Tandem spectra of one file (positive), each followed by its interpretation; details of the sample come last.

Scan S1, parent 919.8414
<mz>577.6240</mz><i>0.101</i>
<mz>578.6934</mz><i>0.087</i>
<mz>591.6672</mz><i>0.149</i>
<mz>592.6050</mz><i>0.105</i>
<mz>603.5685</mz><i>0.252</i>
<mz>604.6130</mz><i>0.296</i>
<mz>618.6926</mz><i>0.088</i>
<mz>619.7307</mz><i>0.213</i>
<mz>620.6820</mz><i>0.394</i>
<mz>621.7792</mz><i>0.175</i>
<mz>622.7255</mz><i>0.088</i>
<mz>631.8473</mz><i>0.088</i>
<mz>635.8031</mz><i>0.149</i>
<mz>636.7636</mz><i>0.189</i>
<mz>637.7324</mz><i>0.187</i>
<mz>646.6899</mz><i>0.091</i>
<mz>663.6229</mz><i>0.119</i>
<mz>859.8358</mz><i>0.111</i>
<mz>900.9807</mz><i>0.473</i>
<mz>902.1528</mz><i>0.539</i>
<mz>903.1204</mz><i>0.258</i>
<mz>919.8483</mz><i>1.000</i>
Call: Best ion formula, uncertain: C57H111N2O6+. Another ion of the same compound would help confirm this. Retention time: 28.8 min.

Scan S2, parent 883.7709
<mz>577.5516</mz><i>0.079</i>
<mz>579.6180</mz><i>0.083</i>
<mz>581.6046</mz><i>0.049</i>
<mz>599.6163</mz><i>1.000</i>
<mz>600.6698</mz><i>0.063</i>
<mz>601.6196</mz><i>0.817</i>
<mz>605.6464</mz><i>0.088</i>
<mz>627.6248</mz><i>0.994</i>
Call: Ion formula C55H104NaO6+; adduct and structure open. This scan alone may not settle the call. Retention time: 28.9 min.

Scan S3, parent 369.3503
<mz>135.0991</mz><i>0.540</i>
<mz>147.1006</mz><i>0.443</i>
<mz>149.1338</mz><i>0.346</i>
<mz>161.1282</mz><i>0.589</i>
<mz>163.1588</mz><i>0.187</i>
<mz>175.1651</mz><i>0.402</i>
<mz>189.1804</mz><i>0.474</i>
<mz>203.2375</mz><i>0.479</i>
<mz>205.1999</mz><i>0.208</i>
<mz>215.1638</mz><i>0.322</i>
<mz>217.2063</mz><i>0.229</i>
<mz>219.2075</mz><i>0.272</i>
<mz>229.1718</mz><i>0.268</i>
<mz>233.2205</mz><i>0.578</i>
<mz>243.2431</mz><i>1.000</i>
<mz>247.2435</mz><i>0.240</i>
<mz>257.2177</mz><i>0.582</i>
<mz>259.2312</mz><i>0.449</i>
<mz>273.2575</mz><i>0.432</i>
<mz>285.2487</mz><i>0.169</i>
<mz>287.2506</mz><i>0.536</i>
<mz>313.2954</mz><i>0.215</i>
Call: Best ion formula, uncertain: C27H45+. This scan alone may not settle the call. Some main peaks are unassigned, so the spectrum may be mixed. Retention time: 28.9 min.

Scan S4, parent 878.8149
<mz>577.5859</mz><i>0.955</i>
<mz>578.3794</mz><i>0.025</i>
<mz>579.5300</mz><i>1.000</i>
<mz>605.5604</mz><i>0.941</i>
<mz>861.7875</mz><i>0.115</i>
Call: Ion formula C55H108NO6+; adduct and structure open. This scan alone may not settle the call. Retention time: 28.9 min.

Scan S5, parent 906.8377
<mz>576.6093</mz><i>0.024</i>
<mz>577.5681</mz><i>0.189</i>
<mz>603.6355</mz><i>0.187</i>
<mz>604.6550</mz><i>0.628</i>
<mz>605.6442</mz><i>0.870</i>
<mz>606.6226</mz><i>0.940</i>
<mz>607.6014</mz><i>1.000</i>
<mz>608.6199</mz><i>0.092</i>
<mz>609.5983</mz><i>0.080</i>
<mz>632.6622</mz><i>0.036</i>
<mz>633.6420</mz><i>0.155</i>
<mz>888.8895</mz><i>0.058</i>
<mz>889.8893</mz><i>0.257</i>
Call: Ion formula C57H110NO6+; adduct and structure open. What was isolated is the M+2 isotope of that ion. Retention time: 28.9 min.

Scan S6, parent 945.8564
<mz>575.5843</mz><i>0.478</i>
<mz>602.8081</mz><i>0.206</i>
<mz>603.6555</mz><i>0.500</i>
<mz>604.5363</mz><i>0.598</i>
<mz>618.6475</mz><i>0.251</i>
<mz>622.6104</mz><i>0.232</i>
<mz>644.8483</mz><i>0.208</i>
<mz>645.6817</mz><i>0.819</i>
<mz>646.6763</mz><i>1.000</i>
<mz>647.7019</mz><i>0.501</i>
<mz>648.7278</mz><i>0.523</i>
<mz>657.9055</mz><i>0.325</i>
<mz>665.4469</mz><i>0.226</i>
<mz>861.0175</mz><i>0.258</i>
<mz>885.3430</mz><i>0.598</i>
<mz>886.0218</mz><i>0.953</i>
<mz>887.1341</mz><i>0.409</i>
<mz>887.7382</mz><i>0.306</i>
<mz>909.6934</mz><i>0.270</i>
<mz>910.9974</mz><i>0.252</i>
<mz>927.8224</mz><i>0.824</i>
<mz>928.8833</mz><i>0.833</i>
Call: Best ion formula, uncertain: C59H113N2O6+. Another ion of the same compound would help confirm this. Retention time: 28.9 min.

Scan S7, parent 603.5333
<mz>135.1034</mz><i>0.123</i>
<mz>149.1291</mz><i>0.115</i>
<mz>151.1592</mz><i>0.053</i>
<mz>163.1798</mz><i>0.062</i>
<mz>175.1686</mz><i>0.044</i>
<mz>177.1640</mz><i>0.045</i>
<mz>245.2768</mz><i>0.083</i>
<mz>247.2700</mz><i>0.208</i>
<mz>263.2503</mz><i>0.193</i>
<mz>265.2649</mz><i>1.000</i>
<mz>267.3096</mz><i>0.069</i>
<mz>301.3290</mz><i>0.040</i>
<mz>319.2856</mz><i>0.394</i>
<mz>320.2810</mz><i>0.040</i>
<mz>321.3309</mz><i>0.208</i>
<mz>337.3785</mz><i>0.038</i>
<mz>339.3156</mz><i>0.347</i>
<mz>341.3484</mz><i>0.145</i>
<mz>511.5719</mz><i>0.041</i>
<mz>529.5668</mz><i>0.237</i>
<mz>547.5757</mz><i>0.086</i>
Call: Best ion formula, uncertain: C39H71O4+. Retention time: 28.9 min.

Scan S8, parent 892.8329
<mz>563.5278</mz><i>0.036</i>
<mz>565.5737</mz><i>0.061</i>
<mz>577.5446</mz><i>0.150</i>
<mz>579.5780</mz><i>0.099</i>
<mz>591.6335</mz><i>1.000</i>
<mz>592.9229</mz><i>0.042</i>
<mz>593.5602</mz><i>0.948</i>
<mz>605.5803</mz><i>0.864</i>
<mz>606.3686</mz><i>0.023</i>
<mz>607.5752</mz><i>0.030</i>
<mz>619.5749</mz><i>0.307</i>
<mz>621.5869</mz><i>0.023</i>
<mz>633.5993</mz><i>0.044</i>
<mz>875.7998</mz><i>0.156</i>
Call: Best ion formula, uncertain: C56H110NO6+. Retention time: 29.1 min.

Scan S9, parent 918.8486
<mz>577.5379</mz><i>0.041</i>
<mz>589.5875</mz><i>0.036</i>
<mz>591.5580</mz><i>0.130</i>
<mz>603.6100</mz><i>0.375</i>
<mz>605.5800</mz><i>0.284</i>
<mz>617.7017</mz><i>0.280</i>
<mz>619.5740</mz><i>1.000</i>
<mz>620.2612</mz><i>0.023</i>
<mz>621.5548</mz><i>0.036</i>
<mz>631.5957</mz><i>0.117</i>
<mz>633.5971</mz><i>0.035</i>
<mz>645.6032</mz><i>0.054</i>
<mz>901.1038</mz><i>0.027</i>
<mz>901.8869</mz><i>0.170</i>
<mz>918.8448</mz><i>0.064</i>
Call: Best ion formula, uncertain: C58H112NO6+. Retention time: 29.1 min.

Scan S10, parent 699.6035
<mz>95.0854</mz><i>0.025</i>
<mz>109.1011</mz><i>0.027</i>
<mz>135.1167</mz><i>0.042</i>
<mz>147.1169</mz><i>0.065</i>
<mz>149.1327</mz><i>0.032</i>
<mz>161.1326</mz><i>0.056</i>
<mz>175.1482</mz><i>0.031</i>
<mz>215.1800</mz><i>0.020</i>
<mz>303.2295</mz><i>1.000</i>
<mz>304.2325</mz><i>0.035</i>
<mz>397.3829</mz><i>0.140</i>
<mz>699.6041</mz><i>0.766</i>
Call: [M+Na]+ of C47H80O2; probably SE 29:1/18:2, CCCCCC=CCC=CCCCCCCCC(=O)OC1CCC2(C)C(=CCC3C2CCC2(C)C(C(C)CCC(CC)C(C)C)CCC32)C1 or a near isomer. Retention time: 29.2 min.
Fragment ions: 135.1167: C10H15+; 147.1169: C11H15+; 161.1326: C12H17+; 303.2295: C18H32NaO2+; 397.3829: C29H49+; 699.6041: precursor
Structure candidates for C47H80O2 [M+Na]+, most likely first: SE 29:1/18:2, CCCCCC=CCC=CCCCCCCCC(=O)OC1CCC2(C)C(=CCC3C2CCC2(C)C(C(C)CCC(CC)C(C)C)CCC32)C1 79%; not listed 21%

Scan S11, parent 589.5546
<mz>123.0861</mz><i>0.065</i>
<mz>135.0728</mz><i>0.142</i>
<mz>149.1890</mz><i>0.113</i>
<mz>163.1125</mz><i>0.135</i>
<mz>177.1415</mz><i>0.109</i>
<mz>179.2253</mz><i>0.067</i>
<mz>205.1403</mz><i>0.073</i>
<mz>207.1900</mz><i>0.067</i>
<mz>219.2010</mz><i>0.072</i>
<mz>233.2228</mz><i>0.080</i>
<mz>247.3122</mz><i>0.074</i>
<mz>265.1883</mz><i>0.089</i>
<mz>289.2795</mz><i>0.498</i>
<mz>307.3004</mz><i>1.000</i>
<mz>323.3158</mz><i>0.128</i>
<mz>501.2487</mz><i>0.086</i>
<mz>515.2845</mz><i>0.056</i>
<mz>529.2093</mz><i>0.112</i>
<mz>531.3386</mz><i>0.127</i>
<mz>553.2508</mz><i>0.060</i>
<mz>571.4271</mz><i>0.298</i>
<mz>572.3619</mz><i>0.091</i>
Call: Best ion formula, uncertain: C39H73O3+. Retention time: 29.2 min.

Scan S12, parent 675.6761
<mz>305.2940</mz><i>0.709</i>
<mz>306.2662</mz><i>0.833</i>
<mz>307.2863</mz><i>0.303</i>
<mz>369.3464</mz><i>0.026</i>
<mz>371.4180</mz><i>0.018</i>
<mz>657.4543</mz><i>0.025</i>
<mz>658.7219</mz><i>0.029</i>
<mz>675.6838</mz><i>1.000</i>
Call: Formula candidates: C44H87N2O2+, score 0.55. Top candidate: [M+H]+ of C44H86N2O2. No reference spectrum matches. Retention time: 29.3 min.

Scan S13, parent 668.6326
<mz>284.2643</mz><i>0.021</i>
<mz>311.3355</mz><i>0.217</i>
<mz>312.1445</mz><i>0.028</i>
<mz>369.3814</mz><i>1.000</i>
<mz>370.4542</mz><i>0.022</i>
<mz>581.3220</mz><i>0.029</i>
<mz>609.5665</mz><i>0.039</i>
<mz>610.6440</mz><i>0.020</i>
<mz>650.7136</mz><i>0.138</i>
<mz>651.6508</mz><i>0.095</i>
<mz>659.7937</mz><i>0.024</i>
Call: Best ion formula, uncertain: C45H82NO2+. This scan alone may not settle the call. Some main peaks are unassigned, so the spectrum may be mixed. Retention time: 29.3 min.

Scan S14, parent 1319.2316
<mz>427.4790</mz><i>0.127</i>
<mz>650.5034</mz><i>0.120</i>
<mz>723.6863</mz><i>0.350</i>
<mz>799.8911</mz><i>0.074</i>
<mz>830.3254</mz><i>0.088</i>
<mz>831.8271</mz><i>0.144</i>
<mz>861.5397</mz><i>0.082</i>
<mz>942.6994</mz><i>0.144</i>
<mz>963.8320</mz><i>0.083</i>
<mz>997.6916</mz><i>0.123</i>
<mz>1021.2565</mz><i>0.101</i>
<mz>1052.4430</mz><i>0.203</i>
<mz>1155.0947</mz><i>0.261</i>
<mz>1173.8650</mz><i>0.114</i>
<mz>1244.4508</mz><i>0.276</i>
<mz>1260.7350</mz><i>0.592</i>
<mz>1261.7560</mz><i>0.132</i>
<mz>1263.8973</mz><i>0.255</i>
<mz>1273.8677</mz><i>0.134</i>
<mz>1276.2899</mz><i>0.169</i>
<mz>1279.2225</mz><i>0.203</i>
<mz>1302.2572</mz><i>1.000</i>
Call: Best ion formula, uncertain: C90H160NO4+. Another ion of the same compound would help confirm this. Some main peaks are unassigned, so the spectrum may be mixed. Retention time: 29.4 min.

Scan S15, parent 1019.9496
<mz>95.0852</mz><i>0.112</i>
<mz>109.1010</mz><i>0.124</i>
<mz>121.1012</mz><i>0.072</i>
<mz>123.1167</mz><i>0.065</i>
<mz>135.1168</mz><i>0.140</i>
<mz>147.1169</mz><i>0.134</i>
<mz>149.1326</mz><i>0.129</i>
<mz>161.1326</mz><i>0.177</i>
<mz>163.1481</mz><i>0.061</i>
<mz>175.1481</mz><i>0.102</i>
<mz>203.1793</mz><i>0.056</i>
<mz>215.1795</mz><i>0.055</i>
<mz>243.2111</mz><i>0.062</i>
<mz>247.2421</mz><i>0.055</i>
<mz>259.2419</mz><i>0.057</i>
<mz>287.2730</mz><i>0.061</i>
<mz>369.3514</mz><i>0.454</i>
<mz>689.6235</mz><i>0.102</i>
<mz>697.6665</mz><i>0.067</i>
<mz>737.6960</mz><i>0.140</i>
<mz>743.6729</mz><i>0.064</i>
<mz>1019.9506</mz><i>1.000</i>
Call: C72H123O2+; most likely C72H122O2 as [M+H]+. No structure assigned. This scan alone may not settle the call. Retention time: 29.4 min.
Fragment ions: 95.0852: C7H11+; 109.1010: C8H13+; 121.1012: C9H13+; 123.1167: C9H15+; 135.1168: C10H15+; 147.1169: C11H15+; 149.1326: C11H17+; 161.1326: C12H17+; 163.1481: C12H19+; 175.1481: C13H19+; 203.1793: C15H23+; 215.1795: C16H23+; 243.2111: C18H27+; 247.2421: C18H31+; 259.2419: C19H31+; 287.2730: C21H35+; 369.3514: C27H45+; 689.6235: C48H81O2+; 697.6665: C51H85+; 737.6960: C54H89+; 743.6729: C52H87O2+; 1019.9506: precursor
Structure candidates for C72H122O2 [M+H]+, most likely first: CC(C)CCCC(C)C1CCC2C3CC=C4CC(CCCCCCCCC=CCCCCCCCC(=O)OC5CCC6(C)C(=CCC7C6CCC6(C)C(C(C)CCCC(C)C)CCC76)C5)CCC4(C)C3CCC12C 25%; not listed 75%

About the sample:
Sample origin: Homo sapiens
Mass spectrometer: LTQ Velos ETD
Sample metadata: material: blood plasma; method: LC-MS/MS lipidomics positive mode; clinical group: reference population, no known metabolic disease
Study: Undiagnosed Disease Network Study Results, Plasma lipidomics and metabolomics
